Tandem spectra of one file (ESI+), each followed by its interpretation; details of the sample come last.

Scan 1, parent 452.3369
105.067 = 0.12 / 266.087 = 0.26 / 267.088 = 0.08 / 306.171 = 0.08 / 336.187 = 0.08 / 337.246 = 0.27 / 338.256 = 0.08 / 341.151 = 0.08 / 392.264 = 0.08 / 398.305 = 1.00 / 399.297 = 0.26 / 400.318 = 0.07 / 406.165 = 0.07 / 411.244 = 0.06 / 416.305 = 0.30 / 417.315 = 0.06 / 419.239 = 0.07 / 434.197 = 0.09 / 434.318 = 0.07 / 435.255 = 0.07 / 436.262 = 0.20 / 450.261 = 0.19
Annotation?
Best ion formula, uncertain: C26H46NO5+. Observed at 14.0 min.

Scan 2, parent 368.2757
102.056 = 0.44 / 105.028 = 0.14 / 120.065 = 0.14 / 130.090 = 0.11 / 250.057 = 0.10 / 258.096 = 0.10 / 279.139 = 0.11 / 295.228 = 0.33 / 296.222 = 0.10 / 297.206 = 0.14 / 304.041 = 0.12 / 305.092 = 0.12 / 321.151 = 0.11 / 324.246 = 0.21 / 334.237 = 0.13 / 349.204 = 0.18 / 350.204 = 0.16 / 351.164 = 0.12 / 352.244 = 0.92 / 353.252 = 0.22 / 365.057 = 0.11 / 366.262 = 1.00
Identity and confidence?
Small ions: 102.056 C4H8NO2+. Formula candidates: C21H38NO4+ (52% of fragment height). Observed at 14.0 min.

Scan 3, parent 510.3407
102.053 = 0.04 C4H8NO2+ / 120.063 = 0.08 C4H10NO3+ / 319.241 = 0.09 / 337.250 = 0.33 / 338.250 = 0.08 / 456.309 = 1.00 C28H42NO4+ (3 H2O lost) / 457.311 = 0.30 / 458.310 = 0.07 C24H44NO7+ (C4H4 lost) / 474.317 = 0.25 C28H44NO5+ (2 H2O lost) / 475.328 = 0.06
Annotation?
[M+H]+ of C28H47NO7; probably Thr-CA, CC(O)C(NC(=O)CCC(C)C1CCC2C3C(O)CC4CC(O)CCC4(C)C3CC(O)C12C)C(=O)O or a near isomer. Likely class: Steroids and steroid derivatives. Estimated probability 0.87. Observed at 14.1 min.

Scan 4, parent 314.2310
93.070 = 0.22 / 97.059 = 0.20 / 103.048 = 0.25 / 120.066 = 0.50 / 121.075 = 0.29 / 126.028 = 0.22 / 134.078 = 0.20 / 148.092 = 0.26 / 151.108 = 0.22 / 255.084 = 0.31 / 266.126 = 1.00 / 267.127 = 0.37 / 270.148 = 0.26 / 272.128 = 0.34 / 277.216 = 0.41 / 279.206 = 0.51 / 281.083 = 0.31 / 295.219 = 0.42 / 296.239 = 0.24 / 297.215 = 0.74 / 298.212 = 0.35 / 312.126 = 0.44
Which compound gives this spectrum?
Small ions: 103.048 C3H7N2O2+, 93.070 C7H9+. Observed at 14.1 min.

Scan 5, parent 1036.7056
337.251 = 0.19 / 338.254 = 0.05 / 456.307 = 1.00 / 457.314 = 0.35 / 458.317 = 0.07 / 474.319 = 0.47 / 475.319 = 0.21 / 492.328 = 0.23 / 493.333 = 0.08 / 510.338 = 0.51 / 511.343 = 0.13 / 527.367 = 0.19 / 528.366 = 0.07 / 532.319 = 0.09 / 1019.674 = 0.48 C56H95N2O14+ (NH3 lost) / 1020.679 = 0.33 / 1021.681 = 0.09 / 1036.696 = 0.06 precursor
Which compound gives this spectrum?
[2M+NH4]+ of C28H47NO7; probably Thr-CA, CC(O)C(NC(=O)CCC(C)C1CCC2C3C(O)CC4CC(O)CCC4(C)C3CC(O)C12C)C(=O)O or a near isomer. Likely class: Steroids and steroid derivatives. Another ion of the same compound would help confirm this. Estimated probability 0.84. Observed at 14.1 min.

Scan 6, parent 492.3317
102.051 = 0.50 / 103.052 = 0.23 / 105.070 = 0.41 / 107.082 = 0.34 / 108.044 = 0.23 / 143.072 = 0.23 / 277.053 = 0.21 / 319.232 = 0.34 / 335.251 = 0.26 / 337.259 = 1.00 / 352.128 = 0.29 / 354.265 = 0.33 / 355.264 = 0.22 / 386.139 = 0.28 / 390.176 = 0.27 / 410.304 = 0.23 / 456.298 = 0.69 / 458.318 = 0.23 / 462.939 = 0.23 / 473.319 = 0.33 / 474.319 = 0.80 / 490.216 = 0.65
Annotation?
The ion is C28H46NO6+. Another ion of the same compound would help confirm this. Some main peaks are unassigned, so the spectrum may be mixed. Observed at 14.1 min.

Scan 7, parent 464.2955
105.067 = 0.08 / 133.103 = 0.06 / 283.209 = 0.06 / 316.184 = 0.06 / 317.235 = 0.08 / 319.240 = 0.13 C24H31+ / 320.256 = 0.06 C20H34NO2+ / 322.134 = 0.07 / 335.236 = 0.71 C24H31O+ / 336.238 = 0.13 / 337.251 = 0.47 C24H33O+ / 353.243 = 0.15 C24H33O2+ / 354.244 = 0.09 C23H32NO2+ / 355.267 = 0.09 / 408.305 = 0.14 C24H42NO4+ (C2O2 lost) / 410.265 = 0.37 C26H36NO3+ (3 H2O lost) / 412.280 = 0.86 / 413.297 = 0.13 / 428.279 = 0.43 C26H38NO4+ (2 H2O lost) / 429.275 = 0.06 / 430.292 = 1.00 / 431.283 = 0.08
What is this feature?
Best ion formula, uncertain: C26H42NO6+. This scan alone may not settle the call. Estimated probability 0.76. Observed at 14.2 min.
Chance of each structure for C26H41NO6 [M+H]+: 7-oxo-glycodeoxycholate, CC(CCC(=O)NCC(=O)O)C1CCC2C3C(=O)CC4CC(O)CCC4(C)C3CC(O)C12C (0.19); other (0.81)

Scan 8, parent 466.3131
105.071 = 0.10 C8H9+ / 107.077 = 0.07 / 109.099 = 0.07 / 119.082 = 0.12 / 302.173 = 0.06 / 319.240 = 0.12 C24H31+ / 335.239 = 0.26 / 336.236 = 0.09 C16H34NO6+ / 337.251 = 0.63 C24H33O+ / 338.248 = 0.12 C23H32NO+ / 353.243 = 0.06 C24H33O2+ / 355.251 = 0.07 / 356.249 = 0.08 / 410.270 = 0.22 / 412.279 = 1.00 / 413.283 = 0.26 / 414.285 = 0.06 / 428.277 = 0.16 / 429.286 = 0.07 / 430.292 = 0.84 C26H40NO4+ (2 H2O lost) / 431.292 = 0.17 / 464.223 = 0.10
Best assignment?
[M+H]+ of C26H43NO6; probably glycocholic acid, CC(CCC(=O)NCC(=O)O)C1CCC2C3C(O)CC4CC(O)CCC4(C)C3CC(O)C12C or a near isomer. Likely class: Steroids and steroid derivatives. Estimated probability 0.88. Observed at 14.2 min.
Chance of each structure for C26H43NO6 [M+H]+: glycocholic acid, CC(CCC(=O)NCC(=O)O)C1CCC2C3C(O)CC4CC(O)CCC4(C)C3CC(O)C12C (0.49); CC(CCC(=O)NCC(=O)O)C1CCC2C3(O)CCC4CC(O)CCC4(C)C3CC(O)C12C (0.12); other (0.39)

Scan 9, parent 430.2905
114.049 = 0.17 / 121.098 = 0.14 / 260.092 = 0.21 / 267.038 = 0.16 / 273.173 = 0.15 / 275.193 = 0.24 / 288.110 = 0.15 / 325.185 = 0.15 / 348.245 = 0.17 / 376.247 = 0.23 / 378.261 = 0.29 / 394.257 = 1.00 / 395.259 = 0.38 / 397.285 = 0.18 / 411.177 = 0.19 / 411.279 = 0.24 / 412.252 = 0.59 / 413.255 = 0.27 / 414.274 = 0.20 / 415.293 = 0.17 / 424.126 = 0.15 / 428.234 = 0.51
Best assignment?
Best ion formula, uncertain: C26H40NO4+. This scan alone may not settle the call. Some main peaks are unassigned, so the spectrum may be mixed. Observed at 14.2 min.

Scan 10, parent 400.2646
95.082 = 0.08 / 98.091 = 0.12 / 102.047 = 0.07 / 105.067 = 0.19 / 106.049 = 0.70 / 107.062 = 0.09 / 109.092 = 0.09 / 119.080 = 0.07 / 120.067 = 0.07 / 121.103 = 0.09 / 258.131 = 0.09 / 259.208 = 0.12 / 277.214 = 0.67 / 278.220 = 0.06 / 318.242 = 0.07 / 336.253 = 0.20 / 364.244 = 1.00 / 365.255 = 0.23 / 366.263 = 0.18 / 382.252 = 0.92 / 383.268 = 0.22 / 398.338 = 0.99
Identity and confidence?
Losses from the precursor: H2O to 382.252, 2 H2O to 364.244. Small ions: 106.049 C3H8NO3+. Observed at 14.3 min.

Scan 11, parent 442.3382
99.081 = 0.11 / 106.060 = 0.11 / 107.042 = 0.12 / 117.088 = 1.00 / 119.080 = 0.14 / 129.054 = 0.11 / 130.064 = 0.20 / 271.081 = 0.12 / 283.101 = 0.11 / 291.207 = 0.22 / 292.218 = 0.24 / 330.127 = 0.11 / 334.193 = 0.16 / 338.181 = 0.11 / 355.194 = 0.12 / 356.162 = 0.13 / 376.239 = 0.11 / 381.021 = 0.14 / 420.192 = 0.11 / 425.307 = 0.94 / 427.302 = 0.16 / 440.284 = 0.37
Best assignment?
Best ion formula, uncertain: C21H48NO8+. This scan alone may not settle the call. Some main peaks are unassigned, so the spectrum may be mixed. Observed at 14.3 min.

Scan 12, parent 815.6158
319.243 = 0.10 / 320.241 = 0.15 C16H34NO5+ / 336.250 = 0.08 C20H34NO3+ / 337.245 = 0.37 C19H33N2O3+ / 338.255 = 0.13 / 354.275 = 0.49 C24H36NO+ / 355.277 = 0.40 C23H35N2O+ / 372.289 = 0.41 C24H38NO2+ / 373.285 = 0.34 / 390.287 = 0.12 / 391.297 = 0.16 / 392.223 = 0.10 / 394.250 = 0.08 C29H32N+ / 408.304 = 1.00 / 409.311 = 0.80 / 410.249 = 0.36 / 411.265 = 0.10 / 412.263 = 0.93 / 413.280 = 0.08 / 414.277 = 0.08 C29H36NO+ / 466.310 = 0.19 C26H44NO6+ / 488.296 = 0.52 C28H42NO6+
What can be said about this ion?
Best ion formula, uncertain: C48H83N2O8+. This scan alone may not settle the call. Estimated probability 0.88. Observed at 14.5 min.
Chance of each structure for C24H41NO4 [2M+H]+: CC(CCC(N)=O)C1CCC2C3C(O)CC4CC(O)CCC4(C)C3CC(O)C12C (0.30); other (0.70)

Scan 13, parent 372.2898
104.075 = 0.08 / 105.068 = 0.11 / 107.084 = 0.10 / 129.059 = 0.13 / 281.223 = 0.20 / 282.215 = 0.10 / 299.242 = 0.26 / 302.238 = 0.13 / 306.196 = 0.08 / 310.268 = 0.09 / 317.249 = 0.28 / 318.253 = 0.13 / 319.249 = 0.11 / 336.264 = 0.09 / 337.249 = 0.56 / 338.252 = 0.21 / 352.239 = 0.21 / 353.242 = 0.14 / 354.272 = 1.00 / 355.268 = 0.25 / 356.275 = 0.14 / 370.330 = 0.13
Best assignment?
Best ion formula, uncertain: C24H38NO2+. Some main peaks are unassigned, so the spectrum may be mixed. Observed at 14.5 min.

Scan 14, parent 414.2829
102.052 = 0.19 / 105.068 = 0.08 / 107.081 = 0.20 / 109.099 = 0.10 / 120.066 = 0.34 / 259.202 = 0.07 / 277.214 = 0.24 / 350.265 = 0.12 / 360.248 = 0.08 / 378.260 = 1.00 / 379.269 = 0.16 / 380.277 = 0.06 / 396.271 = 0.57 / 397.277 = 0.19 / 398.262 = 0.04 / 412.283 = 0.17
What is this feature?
Losses from the precursor: H2O to 396.271, 2 H2O to 378.260, CH2O2 + H2O to 350.265. Formula candidates: C20H41NNaO6+ (86% of fragment height). Observed at 14.5 min.

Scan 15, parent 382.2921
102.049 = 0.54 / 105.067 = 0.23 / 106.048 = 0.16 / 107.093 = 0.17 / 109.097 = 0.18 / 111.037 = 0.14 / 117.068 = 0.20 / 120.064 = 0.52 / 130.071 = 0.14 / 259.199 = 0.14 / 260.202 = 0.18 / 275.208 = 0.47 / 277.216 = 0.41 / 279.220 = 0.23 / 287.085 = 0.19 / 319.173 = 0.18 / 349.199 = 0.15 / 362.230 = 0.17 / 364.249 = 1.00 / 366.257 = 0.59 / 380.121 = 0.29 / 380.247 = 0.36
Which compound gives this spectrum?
Small ions: 120.064 C4H10NO3+, 106.048 C3H8NO3+. Observed at 14.6 min.

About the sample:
Sample origin: Bacteria (unidentified marine isolate)
Instrument: micrOTOF-Q II
Study design: Marine bacteria isolates were grown in A1 liquid medium and extracted with ethyl acetate for molecular networking. Isolates are annotated with insecticidal and cytotoxic activity and origin.
Medium: A1 liquid medium
Method: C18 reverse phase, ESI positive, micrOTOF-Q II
Extract: ethyl acetate
Material: bacterial culture extract
Insecticidal activity class: C
Study: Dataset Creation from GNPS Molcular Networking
